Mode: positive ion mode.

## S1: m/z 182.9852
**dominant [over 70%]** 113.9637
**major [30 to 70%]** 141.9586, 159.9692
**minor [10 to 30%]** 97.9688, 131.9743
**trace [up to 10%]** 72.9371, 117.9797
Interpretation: Likely inorganic or metal-containing ion. RT 106 s.

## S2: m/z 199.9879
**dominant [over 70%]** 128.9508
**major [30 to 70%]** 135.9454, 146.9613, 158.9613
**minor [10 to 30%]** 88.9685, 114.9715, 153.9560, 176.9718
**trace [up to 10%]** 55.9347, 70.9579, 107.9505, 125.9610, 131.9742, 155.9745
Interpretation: Likely inorganic or metal-containing ion. RT 109 s.

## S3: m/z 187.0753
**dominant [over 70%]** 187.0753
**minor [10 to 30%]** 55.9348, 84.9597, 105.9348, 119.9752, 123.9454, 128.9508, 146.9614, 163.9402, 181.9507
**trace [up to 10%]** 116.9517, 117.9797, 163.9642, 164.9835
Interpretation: Likely inorganic or metal-containing ion. RT 103 s.

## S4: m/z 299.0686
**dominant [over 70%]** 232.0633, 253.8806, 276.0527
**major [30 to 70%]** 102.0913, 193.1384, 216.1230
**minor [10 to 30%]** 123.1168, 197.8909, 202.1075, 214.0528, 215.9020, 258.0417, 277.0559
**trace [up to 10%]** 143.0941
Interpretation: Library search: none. No confident formula. Low-mass fragments fit 123.1168 C9H15+, 102.0913 C5H12NO+. RT 75 s.

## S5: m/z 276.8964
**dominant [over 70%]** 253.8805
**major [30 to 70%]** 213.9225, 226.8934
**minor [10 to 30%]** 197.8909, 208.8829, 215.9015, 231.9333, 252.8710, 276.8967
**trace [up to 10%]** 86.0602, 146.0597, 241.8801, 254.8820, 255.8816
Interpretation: Likely inorganic or metal-containing ion. RT 83 s.

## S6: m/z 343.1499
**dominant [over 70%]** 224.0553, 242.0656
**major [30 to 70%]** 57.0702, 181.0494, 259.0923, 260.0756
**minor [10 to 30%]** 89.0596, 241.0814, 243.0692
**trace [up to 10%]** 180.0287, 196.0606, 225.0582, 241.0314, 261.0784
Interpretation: Tentative composition C15H23N2O7+. RT 96 s.
Annotated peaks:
  m/z 57.0702 C4H9+
  m/z 89.0596 C4H9O2+
  m/z 180.0287 C8H6NO4+
  m/z 181.0494 C9H9O4+
  m/z 196.0606 C9H10NO4+
  m/z 224.0553 C10H10NO5+
  m/z 241.0814 C10H13N2O5+
  m/z 242.0656 C10H12NO6+
  m/z 259.0923 C10H15N2O6+
  m/z 260.0756 C10H14NO7+

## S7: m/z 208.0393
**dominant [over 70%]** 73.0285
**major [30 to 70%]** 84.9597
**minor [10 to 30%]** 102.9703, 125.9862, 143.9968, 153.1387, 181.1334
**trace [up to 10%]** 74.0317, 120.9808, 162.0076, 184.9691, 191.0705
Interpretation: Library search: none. No confident formula. Low-mass fragments fit 73.0285 C3H5O2+. RT 103 s.

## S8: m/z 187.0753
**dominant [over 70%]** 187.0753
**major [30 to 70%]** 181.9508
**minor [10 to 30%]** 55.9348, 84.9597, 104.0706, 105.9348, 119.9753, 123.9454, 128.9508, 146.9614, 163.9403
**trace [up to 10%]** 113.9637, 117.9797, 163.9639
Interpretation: Likely inorganic or metal-containing ion. RT 75 s.

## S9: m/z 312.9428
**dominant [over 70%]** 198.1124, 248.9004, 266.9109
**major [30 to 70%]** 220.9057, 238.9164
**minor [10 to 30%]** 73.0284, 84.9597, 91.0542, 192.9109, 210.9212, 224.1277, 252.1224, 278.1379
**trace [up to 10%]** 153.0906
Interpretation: Likely inorganic or metal-containing ion. A better scan would help confirm this. RT 111 s.

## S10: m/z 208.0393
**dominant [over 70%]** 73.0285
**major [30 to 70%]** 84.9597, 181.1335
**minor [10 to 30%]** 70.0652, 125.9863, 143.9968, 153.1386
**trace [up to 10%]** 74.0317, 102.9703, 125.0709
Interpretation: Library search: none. No confident formula. Low-mass fragments fit 73.0285 C3H5O2+, 70.0652 C4H8N+. RT 75 s.

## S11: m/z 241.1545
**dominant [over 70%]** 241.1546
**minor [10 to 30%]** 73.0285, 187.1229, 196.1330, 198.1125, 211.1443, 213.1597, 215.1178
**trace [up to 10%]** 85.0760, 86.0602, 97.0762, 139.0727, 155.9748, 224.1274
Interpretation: Ion formula C12H21N2O3+; adduct and structure open. A better scan would help confirm this. RT 106 s.
Annotated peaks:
  m/z 73.0285 C3H5O2+
  m/z 85.0760 C4H9N2+
  m/z 86.0602 C4H8NO+
  m/z 97.0762 C5H9N2+
  m/z 187.1229 C12H15N2+
  m/z 196.1330 C11H18NO2+
  m/z 198.1125 C10H16NO3+
  m/z 211.1443 C11H19N2O2+
  m/z 213.1597 C11H21N2O2+
  m/z 224.1274 C12H18NO3+
  m/z 241.1546 precursor

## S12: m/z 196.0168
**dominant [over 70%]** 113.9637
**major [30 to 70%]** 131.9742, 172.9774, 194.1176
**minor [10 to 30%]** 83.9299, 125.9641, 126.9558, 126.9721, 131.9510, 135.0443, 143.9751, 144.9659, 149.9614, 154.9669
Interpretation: Likely inorganic or metal-containing ion. RT 103 s.

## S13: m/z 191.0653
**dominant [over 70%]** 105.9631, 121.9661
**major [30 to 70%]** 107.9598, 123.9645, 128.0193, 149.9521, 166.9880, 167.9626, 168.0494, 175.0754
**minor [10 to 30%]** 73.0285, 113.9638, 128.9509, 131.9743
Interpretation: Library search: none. No confident formula. Low-mass fragments fit 73.0285 C3H5O2+. RT 80 s.

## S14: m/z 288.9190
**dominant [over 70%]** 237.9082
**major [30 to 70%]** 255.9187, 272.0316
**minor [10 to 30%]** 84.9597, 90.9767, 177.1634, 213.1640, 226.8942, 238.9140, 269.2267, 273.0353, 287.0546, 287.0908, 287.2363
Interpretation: Likely inorganic or metal-containing ion. RT 101 s.

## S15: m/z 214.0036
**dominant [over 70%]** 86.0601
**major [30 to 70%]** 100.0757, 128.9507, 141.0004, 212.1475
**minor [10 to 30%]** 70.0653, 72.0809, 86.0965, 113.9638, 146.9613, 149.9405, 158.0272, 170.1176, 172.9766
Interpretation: Likely inorganic or metal-containing ion. RT 109 s.

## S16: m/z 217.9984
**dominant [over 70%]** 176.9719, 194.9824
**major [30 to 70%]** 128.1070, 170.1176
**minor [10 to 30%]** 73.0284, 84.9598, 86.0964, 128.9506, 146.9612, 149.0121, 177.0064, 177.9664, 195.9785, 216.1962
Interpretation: Likely inorganic or metal-containing ion. RT 78 s.

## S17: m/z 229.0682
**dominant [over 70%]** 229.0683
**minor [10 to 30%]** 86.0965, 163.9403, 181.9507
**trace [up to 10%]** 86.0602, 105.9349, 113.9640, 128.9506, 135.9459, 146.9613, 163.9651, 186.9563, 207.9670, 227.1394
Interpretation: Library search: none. No confident formula. Low-mass fragments fit 86.0602 C4H8NO+. RT 88 s.

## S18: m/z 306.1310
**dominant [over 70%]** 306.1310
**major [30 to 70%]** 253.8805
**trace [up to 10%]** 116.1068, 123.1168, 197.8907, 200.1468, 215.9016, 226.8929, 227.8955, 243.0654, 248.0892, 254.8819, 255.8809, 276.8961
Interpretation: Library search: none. No confident formula. Low-mass fragments fit 123.1168 C9H15+, 116.1068 C6H14NO+. RT 104 s.

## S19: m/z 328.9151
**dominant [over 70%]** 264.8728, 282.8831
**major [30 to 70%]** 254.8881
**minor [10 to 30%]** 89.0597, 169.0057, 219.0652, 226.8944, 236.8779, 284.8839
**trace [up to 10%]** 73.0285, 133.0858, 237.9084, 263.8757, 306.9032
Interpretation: Likely inorganic or metal-containing ion. RT 78 s.

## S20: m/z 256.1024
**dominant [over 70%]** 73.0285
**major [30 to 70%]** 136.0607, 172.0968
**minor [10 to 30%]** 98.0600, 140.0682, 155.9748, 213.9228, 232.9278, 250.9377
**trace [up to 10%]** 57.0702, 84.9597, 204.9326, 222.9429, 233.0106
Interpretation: Tentative composition C8H18NO8+. RT 78 s.
Annotated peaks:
  m/z 57.0702 C4H9+
  m/z 73.0285 C3H5O2+

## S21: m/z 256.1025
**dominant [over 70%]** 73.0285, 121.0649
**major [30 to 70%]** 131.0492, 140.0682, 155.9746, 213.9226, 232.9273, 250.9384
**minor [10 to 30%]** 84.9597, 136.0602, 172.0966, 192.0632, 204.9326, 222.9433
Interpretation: Tentative composition C8H18NO8+. RT 106 s.

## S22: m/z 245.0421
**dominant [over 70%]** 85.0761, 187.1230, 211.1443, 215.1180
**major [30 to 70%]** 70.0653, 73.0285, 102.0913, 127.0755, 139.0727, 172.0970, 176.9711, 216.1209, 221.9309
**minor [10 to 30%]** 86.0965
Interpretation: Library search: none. No confident formula. Low-mass fragments fit 85.0761 C4H9N2+, 73.0285 C3H5O2+, 70.0653 C4H8N+. RT 101 s.

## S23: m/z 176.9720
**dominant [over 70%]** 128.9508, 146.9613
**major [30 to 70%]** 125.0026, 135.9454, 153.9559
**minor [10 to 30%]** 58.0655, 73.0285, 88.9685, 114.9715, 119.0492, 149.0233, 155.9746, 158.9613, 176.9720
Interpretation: Likely inorganic or metal-containing ion. RT 111 s.

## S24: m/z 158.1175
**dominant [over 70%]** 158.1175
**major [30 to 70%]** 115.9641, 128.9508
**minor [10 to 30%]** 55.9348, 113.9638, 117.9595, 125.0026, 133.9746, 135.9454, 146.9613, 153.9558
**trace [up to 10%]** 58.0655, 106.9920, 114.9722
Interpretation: Tentative composition C8H16NO2+. Some main peaks are unassigned, so the spectrum may be mixed. RT 85 s.

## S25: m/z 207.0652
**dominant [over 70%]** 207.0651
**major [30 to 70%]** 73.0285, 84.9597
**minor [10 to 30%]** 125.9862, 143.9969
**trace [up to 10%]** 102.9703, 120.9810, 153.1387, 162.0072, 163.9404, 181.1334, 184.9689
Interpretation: Tentative composition C11H11O4+. This spectrum alone may not be enough to confirm it. RT 98 s.

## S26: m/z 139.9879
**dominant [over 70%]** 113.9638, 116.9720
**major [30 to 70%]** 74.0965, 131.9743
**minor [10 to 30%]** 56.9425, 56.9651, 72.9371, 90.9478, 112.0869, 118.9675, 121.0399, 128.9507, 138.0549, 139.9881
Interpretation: Likely inorganic or metal-containing ion. RT 93 s.

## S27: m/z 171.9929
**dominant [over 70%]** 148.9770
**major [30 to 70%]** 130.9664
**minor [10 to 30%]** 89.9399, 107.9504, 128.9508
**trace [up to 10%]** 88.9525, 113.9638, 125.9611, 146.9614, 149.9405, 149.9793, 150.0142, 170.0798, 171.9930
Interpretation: Likely inorganic or metal-containing ion. RT 72 s.

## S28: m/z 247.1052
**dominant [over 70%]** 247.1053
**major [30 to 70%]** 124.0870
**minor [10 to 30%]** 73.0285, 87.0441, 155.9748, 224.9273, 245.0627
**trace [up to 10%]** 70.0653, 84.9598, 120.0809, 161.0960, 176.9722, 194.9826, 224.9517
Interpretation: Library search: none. No confident formula. Low-mass fragments fit 124.0870 C6H10N3+, 120.0809 C8H10N+, 87.0441 C4H7O2+, 73.0285 C3H5O2+, 70.0653 C4H8N+. RT 70 s.

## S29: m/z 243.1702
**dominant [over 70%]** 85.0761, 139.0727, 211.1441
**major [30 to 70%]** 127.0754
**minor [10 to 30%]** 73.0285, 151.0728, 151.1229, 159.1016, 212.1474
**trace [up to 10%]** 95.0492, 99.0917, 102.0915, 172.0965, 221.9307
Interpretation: Tentative composition C12H23N2O3+. RT 78 s.
Annotated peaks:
  m/z 73.0285 C3H5O2+
  m/z 85.0761 C4H9N2+
  m/z 95.0492 C6H7O+
  m/z 99.0917 C5H11N2+
  m/z 102.0915 C5H12NO+
  m/z 127.0754 C7H11O2+
  m/z 151.1229 C9H15N2+
  m/z 159.1016 C8H15O3+
  m/z 172.0965 C8H14NO3+
  m/z 211.1441 C11H19N2O2+

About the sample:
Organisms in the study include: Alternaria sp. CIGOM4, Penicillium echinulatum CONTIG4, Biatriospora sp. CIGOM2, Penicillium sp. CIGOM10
MS platform: Q Exactive Plus
Sample metadata: material: fungal solid rice culture extract; extract: methanol-chloroform 1:1, defatted with hexane
Dataset: SELECTED DEEP SEA SEDIMENT FUNGI CIGOM 20211012
Accession: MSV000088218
